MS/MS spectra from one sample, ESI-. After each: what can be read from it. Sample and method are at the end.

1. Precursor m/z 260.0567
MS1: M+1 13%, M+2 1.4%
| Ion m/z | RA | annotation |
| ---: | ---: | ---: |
| 75.0075 | 60 | C2H3O3- |
| 115.0028 | 35 |  |
| 131.0366 | 145 | C8H5NO-• |
| 132.0444 | 409 | C8H6NO- |
| 144.0444 | 124 | C9H6NO- |
| 146.0602 | 144 | C9H8NO- |
| 156.0444 | 82 | C10H6NO- |
| 158.0603 | 628 | C10H8NO- |
| 160.0759 | 265 | C10H10NO- (loss of C3O4) |
| 170.0602 | 38 |  |
| 184.0398 | 772 | C11H6NO2- (loss of C2H4O3) |
| 188.0712 | 392 | C11H10NO2- (loss of C2O3) |
| 198.0555 | 61 | C12H8NO2- (loss of CH2O3) |
| 202.0505 | 999 |  |
| 216.0665 | 81 |  |
| 221.8422 | 71 |  |
| 223.8394 | 40 |  |
| 260.0565 | 235 | C13H10NO5- (precursor) |
Interpretation: C13H10NO5-; most likely C13H11NO5 as [M-H]-. No structure assigned. Elutes at 101 s. CE 30.

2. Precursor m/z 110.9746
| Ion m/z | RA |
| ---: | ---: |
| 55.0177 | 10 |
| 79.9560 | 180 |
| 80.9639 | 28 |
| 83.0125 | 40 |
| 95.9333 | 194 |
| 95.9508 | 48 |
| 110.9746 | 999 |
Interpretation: Likely inorganic or metal-containing ion. The spectrum may be mixed. Elutes at 111 s. CE 30.

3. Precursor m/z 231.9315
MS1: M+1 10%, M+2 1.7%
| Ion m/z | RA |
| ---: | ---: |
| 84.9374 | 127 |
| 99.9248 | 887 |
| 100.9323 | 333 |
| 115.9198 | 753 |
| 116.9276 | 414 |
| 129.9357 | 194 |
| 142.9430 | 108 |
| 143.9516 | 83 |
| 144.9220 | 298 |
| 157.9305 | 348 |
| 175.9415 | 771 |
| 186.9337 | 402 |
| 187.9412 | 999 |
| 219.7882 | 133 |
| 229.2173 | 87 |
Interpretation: Likely inorganic or metal-containing ion. Elutes at 110 s. CE 30.

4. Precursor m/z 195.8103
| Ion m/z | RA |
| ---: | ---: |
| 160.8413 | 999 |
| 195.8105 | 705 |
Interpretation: Likely inorganic or metal-containing ion. Elutes at 101 s. CE 30.

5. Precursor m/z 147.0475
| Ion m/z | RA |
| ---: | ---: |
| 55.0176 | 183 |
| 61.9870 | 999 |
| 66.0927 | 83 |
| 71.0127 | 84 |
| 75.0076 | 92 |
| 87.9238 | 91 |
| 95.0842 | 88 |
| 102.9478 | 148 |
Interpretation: Best ion formula, uncertain: C6H9O4-. What was isolated is the M+2 isotope of that ion. The spectrum may be mixed. Elutes at 114 s. CE 30.

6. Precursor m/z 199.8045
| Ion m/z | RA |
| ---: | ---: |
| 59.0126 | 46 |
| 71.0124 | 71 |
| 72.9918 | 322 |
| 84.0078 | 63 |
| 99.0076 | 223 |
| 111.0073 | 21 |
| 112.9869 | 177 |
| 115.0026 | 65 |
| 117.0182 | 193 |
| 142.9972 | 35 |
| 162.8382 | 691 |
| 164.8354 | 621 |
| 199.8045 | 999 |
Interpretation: Likely inorganic or metal-containing ion. This scan alone may not settle the call. Elutes at 95 s. CE 30.

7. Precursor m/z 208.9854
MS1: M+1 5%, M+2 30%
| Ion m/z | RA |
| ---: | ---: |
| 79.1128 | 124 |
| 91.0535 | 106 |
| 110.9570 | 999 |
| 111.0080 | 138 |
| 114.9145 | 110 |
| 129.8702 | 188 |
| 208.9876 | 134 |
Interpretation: The ion is C6H6ClO6-. This scan alone may not settle the call. Elutes at 114 s. CE 30.

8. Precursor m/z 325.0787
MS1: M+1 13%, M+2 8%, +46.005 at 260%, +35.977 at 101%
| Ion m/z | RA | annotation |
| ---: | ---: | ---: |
| 99.0439 | 249 | C5H7O2- |
| 147.0476 | 999 | C6H11O2S- |
Interpretation: C12H21O6S2-; most likely C12H22O6S2 as [M-H]-. No structure assigned. Another ion of the same compound would help confirm this. Elutes at 112 s. CE 30.

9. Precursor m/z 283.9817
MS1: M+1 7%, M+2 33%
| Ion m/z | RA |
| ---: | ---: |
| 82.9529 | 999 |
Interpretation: Likely inorganic or metal-containing ion. This scan alone may not settle the call. Elutes at 94 s. CE 30.

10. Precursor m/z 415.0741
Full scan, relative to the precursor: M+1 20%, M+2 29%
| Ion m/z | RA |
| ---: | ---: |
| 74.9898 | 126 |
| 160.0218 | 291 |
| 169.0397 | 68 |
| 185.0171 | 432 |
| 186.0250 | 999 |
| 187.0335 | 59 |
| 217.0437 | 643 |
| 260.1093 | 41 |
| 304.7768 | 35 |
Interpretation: Candidate ion formulas, none certain: C17H20ClN2O6S-, score 0.09. Elutes at 94 s. CE 30.

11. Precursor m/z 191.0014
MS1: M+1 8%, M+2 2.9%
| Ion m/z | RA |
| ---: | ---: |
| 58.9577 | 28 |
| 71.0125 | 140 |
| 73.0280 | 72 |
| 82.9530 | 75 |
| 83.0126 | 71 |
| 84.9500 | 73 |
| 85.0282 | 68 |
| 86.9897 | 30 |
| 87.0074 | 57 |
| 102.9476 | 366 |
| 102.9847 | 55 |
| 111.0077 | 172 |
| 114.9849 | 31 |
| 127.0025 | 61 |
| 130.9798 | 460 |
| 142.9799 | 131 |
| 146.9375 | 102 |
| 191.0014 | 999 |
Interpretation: Best ion formula, uncertain: C6H5O7-. What was isolated is the M+2 isotope of that ion. Elutes at 92 s. CE 30.

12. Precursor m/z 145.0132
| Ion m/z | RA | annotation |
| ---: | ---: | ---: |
| 59.0124 | 89 | C2H3O2- (loss of C3H2O3) |
| 71.0126 | 190 | C3H3O2- (loss of C2H2O3) |
| 72.9917 | 999 | C2HO3- (loss of C3H4O2) |
| 83.0491 | 106 |  |
| 84.1062 | 74 |  |
| 87.0075 | 71 | C3H3O3- (loss of C2H2O2) |
| 115.9194 | 426 |  |
| 145.0139 | 98 | C5H5O5- (precursor) |
Interpretation: Best ion formula, uncertain: C5H5O5-. The spectrum may be mixed. Elutes at 96 s. CE 30.

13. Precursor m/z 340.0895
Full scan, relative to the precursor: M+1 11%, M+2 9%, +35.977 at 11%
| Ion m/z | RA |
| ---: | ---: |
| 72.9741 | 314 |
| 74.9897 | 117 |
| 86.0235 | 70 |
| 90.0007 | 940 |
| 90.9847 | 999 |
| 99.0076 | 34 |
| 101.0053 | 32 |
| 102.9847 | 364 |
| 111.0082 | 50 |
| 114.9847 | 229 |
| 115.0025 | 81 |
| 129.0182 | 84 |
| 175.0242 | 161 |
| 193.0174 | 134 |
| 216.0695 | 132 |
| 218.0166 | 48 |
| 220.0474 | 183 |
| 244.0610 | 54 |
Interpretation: Candidate ion formulas, none certain: C12H22NO6S2-, score 0.39. Low-mass fragments fit 115.0025 C4H3O4-, 111.0082 C5H3O3-, 86.0235 C3H4NO2-. Elutes at 110 s. CE 30.

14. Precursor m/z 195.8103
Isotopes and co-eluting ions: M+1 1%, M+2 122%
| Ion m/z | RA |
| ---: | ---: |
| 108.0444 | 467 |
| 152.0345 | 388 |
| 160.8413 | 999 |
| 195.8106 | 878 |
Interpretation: Likely inorganic or metal-containing ion. This scan alone may not settle the call. Elutes at 105 s. CE 30.

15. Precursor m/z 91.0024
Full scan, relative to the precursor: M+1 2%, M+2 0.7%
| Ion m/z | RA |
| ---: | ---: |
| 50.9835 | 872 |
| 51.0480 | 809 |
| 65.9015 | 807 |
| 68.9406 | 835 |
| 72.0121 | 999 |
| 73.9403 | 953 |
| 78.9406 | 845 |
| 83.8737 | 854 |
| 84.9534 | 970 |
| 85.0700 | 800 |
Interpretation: Likely inorganic or metal-containing ion. Elutes at 94 s. CE 30.

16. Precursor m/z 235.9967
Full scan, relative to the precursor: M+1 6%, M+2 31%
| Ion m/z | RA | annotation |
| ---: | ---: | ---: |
| 61.9871 | 941 |  |
| 62.9861 | 37 |  |
| 71.0125 | 50 | C3H3O2- |
| 72.9918 | 999 | C2HO3- |
| 83.0131 | 45 | C4H3O2- |
| 99.0075 | 517 | C4H3O3- |
| 103.9188 | 95 |  |
| 111.0074 | 46 | C5H3O3- |
| 112.9870 | 210 | C4HO4- |
| 115.0018 | 44 | C4H3O4- |
| 117.0182 | 807 | C4H5O4- |
| 173.0086 | 520 | C6H5O6- (loss of CH2ClN) |
| 200.0193 | 95 | C7H6NO6- (loss of HCl) |
| 213.1636 | 44 |  |
| 218.2626 | 165 |  |
| 235.9961 | 53 | C7H7ClNO6- (precursor) |
Interpretation: Best ion formula, uncertain: C7H7ClNO6-. Elutes at 95 s. CE 30.

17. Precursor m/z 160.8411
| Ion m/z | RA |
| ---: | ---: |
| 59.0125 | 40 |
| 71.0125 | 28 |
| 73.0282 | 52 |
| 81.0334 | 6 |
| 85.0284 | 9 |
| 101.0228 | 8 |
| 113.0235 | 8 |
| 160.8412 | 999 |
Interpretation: No confident match or formula. Elutes at 112 s. CE 30.

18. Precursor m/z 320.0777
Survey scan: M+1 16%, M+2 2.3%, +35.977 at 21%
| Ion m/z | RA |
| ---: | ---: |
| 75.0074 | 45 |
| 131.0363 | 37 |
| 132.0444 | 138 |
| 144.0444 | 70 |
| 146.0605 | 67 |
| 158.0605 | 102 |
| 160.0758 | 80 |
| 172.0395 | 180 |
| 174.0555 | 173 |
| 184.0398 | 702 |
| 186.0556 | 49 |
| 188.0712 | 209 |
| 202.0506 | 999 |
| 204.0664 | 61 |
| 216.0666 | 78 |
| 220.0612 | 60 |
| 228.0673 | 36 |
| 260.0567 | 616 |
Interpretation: Best ion formula, uncertain: C15H14NO7-. Elutes at 103 s. CE 30.

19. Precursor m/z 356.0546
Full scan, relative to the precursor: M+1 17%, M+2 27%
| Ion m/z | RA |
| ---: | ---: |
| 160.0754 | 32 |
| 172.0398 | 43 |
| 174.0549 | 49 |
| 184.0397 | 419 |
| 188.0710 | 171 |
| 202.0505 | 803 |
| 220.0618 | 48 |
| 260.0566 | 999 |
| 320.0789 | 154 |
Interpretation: Best ion formula, uncertain: C15H15ClNO7-. Another ion of the same compound would help confirm this. Elutes at 102 s. CE 30.

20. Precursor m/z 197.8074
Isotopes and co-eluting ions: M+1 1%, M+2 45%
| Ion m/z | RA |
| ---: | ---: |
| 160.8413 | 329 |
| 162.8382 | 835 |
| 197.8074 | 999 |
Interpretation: Likely inorganic or metal-containing ion. This scan alone may not settle the call. Elutes at 96 s. CE 30.

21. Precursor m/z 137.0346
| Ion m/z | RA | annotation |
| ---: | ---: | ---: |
| 93.0341 | 207 |  |
| 93.0446 | 999 | C5H5N2- (loss of CO2) |
| 137.0347 | 157 | C6H5N2O2- (precursor) |
Interpretation: C6H5N2O2-; most likely C6H6N2O2 as [M-H]-. No structure assigned. The spectrum may be mixed. Elutes at 99 s. CE 30.
Ranked candidates for C6H6N2O2 [M-H]-: 2-aminonicotinic acid, Nc1ncccc1C(=O)O (14%); Urocanic acid, O=C(O)C=Cc1cnc[nH]1 (8%); 4-aminonicotinic acid, Nc1ccncc1C(=O)O (6%); 6-aminonicotinic acid, Nc1ccc(C(=O)O)cn1 (5%); 3-Aminopicolinic acid, Nc1cccnc1C(=O)O (5%); other (62%)

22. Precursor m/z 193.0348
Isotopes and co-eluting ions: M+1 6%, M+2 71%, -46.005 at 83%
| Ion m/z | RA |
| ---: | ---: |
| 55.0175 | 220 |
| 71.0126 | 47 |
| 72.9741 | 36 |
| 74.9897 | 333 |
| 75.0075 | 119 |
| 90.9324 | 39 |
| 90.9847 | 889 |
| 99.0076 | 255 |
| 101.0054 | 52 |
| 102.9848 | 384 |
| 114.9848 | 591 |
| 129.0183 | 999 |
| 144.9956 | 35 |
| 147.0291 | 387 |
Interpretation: The ion is C6H9O7-. Much of the strong signal is not assigned to this ion. Elutes at 113 s. CE 30.

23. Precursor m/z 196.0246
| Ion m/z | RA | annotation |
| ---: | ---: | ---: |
| 108.0443 | 535 | C6H6NO- (loss of C2O4) |
| 152.0344 | 467 | C7H6NO3- (loss of CO2) |
| 160.8413 | 999 |  |
| 196.0249 | 117 | C8H6NO5- (precursor) |
Interpretation: C8H6NO5-; most likely C8H7NO5 as [M-H]-. No structure assigned. The spectrum may be mixed. Elutes at 106 s. CE 30.
Ranked candidates for C8H7NO5 [M-H]-: Ichiba acid, Cc1ncc(C(=O)O)c(C(=O)O)c1O (38%); 2-amino-5-hydroxybenzene-1,3-dicarboxylic acid, Nc1c(C(=O)O)cc(O)cc1C(=O)O (13%); 5-amino-2-hydroxybenzene-1,3-dicarboxylic acid, Nc1cc(C(=O)O)c(O)c(C(=O)O)c1 (5%); 2-amino-5-hydroxyterephthalic acid, Nc1cc(C(=O)O)c(O)cc1C(=O)O (3%); other (41%)

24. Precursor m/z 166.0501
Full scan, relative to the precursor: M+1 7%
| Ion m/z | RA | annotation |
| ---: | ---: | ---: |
| 108.0443 | 389 | C6H6NO- (loss of C2H2O2) |
| 122.0319 | 39 |  |
| 136.0393 | 59 | C7H6NO2- (loss of CH2O) |
| 138.0551 | 999 | C7H8NO2- (loss of CO) |
| 166.0502 | 837 | C8H8NO3- (precursor) |
Interpretation: Tentatively Pyridoxal, Cc1ncc(CO)c(C=O)c1O (C8H9NO3, [M-H]-). Class: Pyridines and derivatives. Elutes at 113 s. CE 30.
Ranked candidates for C8H9NO3 [M-H]-: Pyridoxal, Cc1ncc(CO)c(C=O)c1O (68%); 6-methyl-1,3-dihydrofuro[3,4-c]pyridine-3,7-diol, Cc1ncc2c(c1O)COC2O (7%); 3-hydroxy-5-(hydroxymethyl)-4-methylpyridine-2-carbaldehyde, Cc1c(CO)cnc(C=O)c1O (4%); other (21%)

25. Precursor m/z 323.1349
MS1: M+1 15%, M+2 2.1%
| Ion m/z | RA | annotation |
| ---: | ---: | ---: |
| 66.8927 | 71 |  |
| 71.0127 | 94 | C3H3O2- |
| 115.0024 | 91 | C4H3O4- |
| 115.0756 | 999 | C6H11O2- |
| 147.8178 | 63 |  |
| 163.0026 | 109 |  |
| 175.0242 | 279 | C6H7O6- |
| 179.0345 | 770 |  |
| 218.0817 | 240 |  |
| 255.7756 | 83 |  |
Interpretation: Best ion formula, uncertain: C13H23O9-. Elutes at 106 s. CE 30.

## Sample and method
Organism: Arabidopsis thaliana
MS platform: Thermo Q Exactive HF hybrid Orbitrap
Method: HILIC amide, negative mode
Material: plant tissue
Study: Arabidopsis Nit1 knockout metabolomics
